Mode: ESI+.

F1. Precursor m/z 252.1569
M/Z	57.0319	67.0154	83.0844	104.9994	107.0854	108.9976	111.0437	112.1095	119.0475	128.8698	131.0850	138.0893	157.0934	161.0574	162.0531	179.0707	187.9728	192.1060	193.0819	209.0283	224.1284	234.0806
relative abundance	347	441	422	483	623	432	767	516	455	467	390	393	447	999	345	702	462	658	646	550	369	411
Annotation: Neutral losses: C3H9N to 193.0819. Retention time: 8.6 min.

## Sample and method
Organism or sample type: Homo sapiens
MS platform: 6545 Q-TOF LC/MS
Data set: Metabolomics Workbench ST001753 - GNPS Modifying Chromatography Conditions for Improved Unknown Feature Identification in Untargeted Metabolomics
Tags: GNPS
MassIVE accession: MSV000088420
